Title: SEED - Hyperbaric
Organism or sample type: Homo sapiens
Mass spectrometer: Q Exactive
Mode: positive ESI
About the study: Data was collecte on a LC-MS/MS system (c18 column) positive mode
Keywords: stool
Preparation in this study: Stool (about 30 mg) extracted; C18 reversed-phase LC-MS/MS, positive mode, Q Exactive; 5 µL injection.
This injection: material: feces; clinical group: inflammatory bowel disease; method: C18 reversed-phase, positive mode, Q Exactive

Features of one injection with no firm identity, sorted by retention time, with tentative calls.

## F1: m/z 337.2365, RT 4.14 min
113.060   100 (C6H9O2+)
209.133   60
85.028   46 (C4H5O2+)
131.086   41 (C10H11+)
81.070   36 (C6H9+)
227.143   32
93.070   28 (C7H9+)
105.070   28 (C8H9+)
319.233   27
119.086   26 (C9H11+)
85.065   25 (C5H9O+)
183.117   25 (C14H15+ loss of C6H18O4)
95.086   23 (C7H11+)
91.054   23 (C7H7+)
133.101   15 (C10H13+)
145.101   14 (C11H13+ loss of C9H20O4)
121.101   14 (C9H13+)
147.117   14 (C11H15+ loss of C9H18O4)
117.069   14 (C9H9+)
67.055   13 (C5H7+)
107.086   13 (C8H11+)
88.040   12
Call: Tentatively PGB1, CCCCCC(O)C=CC1=C(CCCCCCC(=O)O)C(=O)CC1 (C20H32O4, [M+H]+).
Chance of each structure for C20H32O4 [M+H]+: PGB1, CCCCCC(O)C=CC1=C(CCCCCCC(=O)O)C(=O)CC1 (69%); not listed (31%)

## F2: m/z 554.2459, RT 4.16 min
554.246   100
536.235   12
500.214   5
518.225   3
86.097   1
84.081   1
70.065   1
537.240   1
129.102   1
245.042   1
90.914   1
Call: Mass differences fit H2O to 536.235, 2 H2O to 518.225, 3 H2O to 500.214. By mass alone: 129.102 C6H13N2O+, 86.097 C5H12N+, 84.081 C5H10N+, 70.065 C4H8N+. Formula candidates: C27H37N3NaO8+ 0.28. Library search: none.

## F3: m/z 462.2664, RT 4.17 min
126.022   100 (C2H8NO3S+)
462.267   72 (C26H40NO4S+ precursor)
337.252   72 (C24H33O+ loss of C2H7NO3S)
319.242   42 (C24H31+ loss of C2H9NO4S)
209.132   30 (C16H17+)
208.064   28 (C7H14NO4S+)
199.148   26 (C15H19+)
227.143   25 (C16H19O+)
213.164   22 (C16H21+)
159.117   20 (C12H15+)
145.101   14 (C11H13+)
227.179   14 (C17H23+)
185.133   14 (C14H17+)
161.133   12 (C12H17+)
95.086   12 (C7H11+)
107.085   11 (C8H11+)
81.070   11 (C6H9+)
157.101   10 (C12H13+)
241.195   9 (C18H25+)
171.117   9 (C13H15+)
133.101   8 (C10H13+)
131.085   8 (C10H11+)
Call: Best ion formula, uncertain: C26H40NO4S+. Possibly formed in the source.

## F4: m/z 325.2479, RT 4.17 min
273.184   100
255.174   66
290.212   55 (C18H28NO2+ loss of H2O + NH3)
272.201   48 (C18H26NO+ loss of 2 H2O + NH3)
325.247   45 (C18H33N2O3+ precursor)
237.164   35
81.070   29 (C6H9+)
133.101   28 (C10H13+ loss of C8H20N2O3)
175.112   28 (C12H15O+ loss of C6H18N2O2)
147.117   28 (C11H15+ loss of C7H18N2O3)
121.101   25 (C9H13+)
171.116   22 (C13H15+ loss of C5H18N2O3)
119.085   15 (C9H11+)
227.180   14 (C17H23+ loss of CH10N2O3)
135.117   14 (C10H15+ loss of C8H18N2O3)
189.128   13
291.194   13
131.086   10 (C10H11+ loss of C8H22N2O3)
262.217   10 (C17H28NO+ loss of CH5NO2)
93.070   10 (C7H9+)
161.096   10 (C11H13O+ loss of C7H20N2O2)
159.118   9 (C12H15+ loss of C6H18N2O3)
Call: Best ion formula, uncertain: C18H33N2O3+. This spectrum alone may not be enough to confirm it.

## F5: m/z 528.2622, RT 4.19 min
76.040   100 (C2H6NO2+)
412.284   78
319.242   73 (C24H31+)
337.252   72 (C24H33O+ loss of C2H9NO7S)
209.133   59 (C16H17+)
159.117   53 (C12H15+)
86.097   42 (C5H12N+)
199.148   34 (C15H19+)
227.143   33 (C16H19O+)
84.081   25 (C5H10N+)
145.101   16 (C11H13+)
81.070   15 (C6H9+)
211.149   15 (C16H19+)
133.101   14 (C10H13+)
158.081   14 (C7H12NO3+)
173.132   13 (C13H17+)
70.065   13 (C4H8N+)
147.117   13 (C11H15+)
157.101   13 (C12H13+)
225.162   13
161.133   13 (C12H17+)
413.287   12
Call: Composition C26H42NO8S+; not identified further. This scan alone may not settle the call.

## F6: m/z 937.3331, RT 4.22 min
299.138   100 (C17H19N2O3+)
475.171   66
241.134   34 (C15H17N2O+)
300.141   12
457.162   11
476.175   8
70.065   8 (C4H8N+)
297.122   4
86.096   4
403.056   3
84.081   3
253.132   2
316.976   2
368.236   2
197.785   2
376.395   2
484.120   2
120.080   2
Call: Tentatively Bilirubin diglucuronide, C=CC1=C(C)C(=Cc2[nH]c(Cc3[nH]c(C=C4NC(=O)C(C)=C4C=C)c(C)c3CCC(=O)OC3OC(C(=O)O)C(O)C(O)C3O)c(CCC(=O)OC3OC(C(=O)O)C(O)C(O)C3O)c2C)NC1=O or a related isomer (C45H52N4O18, [M+H]+).
Chance of each structure for C45H52N4O18 [M+H]+: Bilirubin diglucuronide, C=CC1=C(C)C(=Cc2[nH]c(Cc3[nH]c(C=C4NC(=O)C(C)=C4C=C)c(C)c3CCC(=O)OC3OC(C(=O)O)C(O)C(O)C3O)c(CCC(=O)OC3OC(C(=O)O)C(O)C(O)C3O)c2C)NC1=O (36%); not listed (64%)

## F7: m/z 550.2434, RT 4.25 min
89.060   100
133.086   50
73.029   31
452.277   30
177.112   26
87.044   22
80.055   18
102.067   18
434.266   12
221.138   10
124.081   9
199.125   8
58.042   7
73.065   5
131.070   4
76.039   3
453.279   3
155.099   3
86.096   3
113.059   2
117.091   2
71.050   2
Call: By mass alone: 133.086 C6H13O3+, 89.060 C4H9O2+, 87.044 C4H7O2+, 73.065 C4H9O+, 73.029 C3H5O2+. Possible markers: 133.086 (polyethylene glycol unit), 89.060 (polyethylene glycol unit). No formula scored well. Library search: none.

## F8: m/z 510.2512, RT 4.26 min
76.040   100 (C2H6NO2+)
162.113   63 (C7H16NO3+)
159.117   51 (C12H15+)
337.253   48 (C24H33O+ loss of C2H7NO6S)
319.242   40 (C24H31+ loss of C2H9NO7S)
412.284   38 (C26H38NO3+ loss of H2O4S)
158.081   34 (C7H12NO3+)
161.132   34 (C12H17+)
147.117   18 (C11H15+)
199.148   16 (C15H19+)
209.133   15 (C16H17+)
185.133   15 (C14H17+)
121.101   14 (C9H13+)
145.102   14 (C11H13+)
322.199   14
211.147   14 (C16H19+)
119.086   13 (C9H11+)
107.085   13 (C8H11+)
105.070   12 (C8H9+)
84.081   10 (C5H10N+)
213.164   10 (C16H21+)
81.070   10 (C6H9+)
Call: Best ion formula, uncertain: C26H40NO7S+. Class: Steroids and steroid derivatives.

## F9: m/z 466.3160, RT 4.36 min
76.039   100 (C2H6NO2+)
158.081   86 (C7H12NO3+)
337.253   84 (C24H33O+ loss of C2H11NO5)
430.295   75 (C26H40NO4+ loss of 2 H2O)
412.284   68 (C26H38NO3+ loss of 3 H2O)
355.262   29 (C24H35O2+ loss of C2H9NO4)
319.241   29 (C24H31+ loss of C2H13NO6)
161.132   22 (C12H17+)
199.148   20 (C15H19+)
159.117   18 (C12H15+)
338.256   17
285.123   15
304.117   9
227.142   9
173.133   9 (C13H17+)
209.133   9 (C16H17+)
213.164   8 (C16H21+)
131.085   7 (C10H11+)
431.300   7
227.179   7 (C17H23+)
406.175   7
81.070   7 (C6H9+)
Call: Tentatively glycohyocholic acid, CC(CCC(=O)NCC(=O)O)C1CCC2C3C(O)C(O)C4CC(O)CCC4(C)C3CCC12C (C26H43NO6, [M+H]+).
Chance of each structure for C26H43NO6 [M+H]+: glycohyocholic acid, CC(CCC(=O)NCC(=O)O)C1CCC2C3C(O)C(O)C4CC(O)CCC4(C)C3CCC12C (66%); not listed (34%)

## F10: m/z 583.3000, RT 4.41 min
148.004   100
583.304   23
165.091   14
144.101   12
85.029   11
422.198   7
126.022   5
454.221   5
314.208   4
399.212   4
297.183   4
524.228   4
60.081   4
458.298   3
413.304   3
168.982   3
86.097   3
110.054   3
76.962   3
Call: By mass alone: 165.091 C10H13O2+, 85.029 C4H5O2+. No formula scored well. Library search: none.

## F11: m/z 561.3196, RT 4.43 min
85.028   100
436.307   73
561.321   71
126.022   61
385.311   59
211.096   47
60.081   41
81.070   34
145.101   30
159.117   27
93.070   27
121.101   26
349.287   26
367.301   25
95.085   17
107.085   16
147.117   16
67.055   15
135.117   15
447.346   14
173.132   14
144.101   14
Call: By mass alone: 173.132 C13H17+, 159.117 C12H15+, 147.117 C11H15+, 145.101 C11H13+, 135.117 C10H15+, 121.101 C9H13+, 107.085 C8H11+, 95.085 C7H11+, 93.070 C7H9+, 85.028 C4H5O2+, 81.070 C6H9+, 67.055 C5H7+, 60.081 C3H10N+. Possible markers: 85.028 (the acylcarnitine marker). No formula scored well. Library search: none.

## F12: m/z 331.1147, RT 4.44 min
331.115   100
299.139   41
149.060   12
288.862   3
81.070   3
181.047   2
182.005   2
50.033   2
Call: Best ion formula, uncertain: C16H20NaO6+. This ion alone may not settle the call.

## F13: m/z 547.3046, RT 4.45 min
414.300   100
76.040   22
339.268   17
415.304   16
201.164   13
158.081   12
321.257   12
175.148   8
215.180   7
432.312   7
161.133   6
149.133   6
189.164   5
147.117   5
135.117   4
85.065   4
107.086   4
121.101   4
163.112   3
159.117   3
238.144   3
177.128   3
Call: Composition C26H47N2O8S+; not identified further.

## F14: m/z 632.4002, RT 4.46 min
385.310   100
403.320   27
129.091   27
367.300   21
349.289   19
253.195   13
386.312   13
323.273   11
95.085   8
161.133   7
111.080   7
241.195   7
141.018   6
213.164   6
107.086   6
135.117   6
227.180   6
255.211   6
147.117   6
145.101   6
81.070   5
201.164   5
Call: C32H58NO11+; most likely C32H54O11 as [M+NH4]+. No structure assigned.

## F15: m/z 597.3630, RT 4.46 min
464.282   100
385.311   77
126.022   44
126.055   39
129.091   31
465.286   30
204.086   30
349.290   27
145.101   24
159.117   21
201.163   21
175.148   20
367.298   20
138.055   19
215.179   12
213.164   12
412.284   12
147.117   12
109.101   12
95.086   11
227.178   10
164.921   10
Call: Best ion formula, uncertain: C32H53O10+.
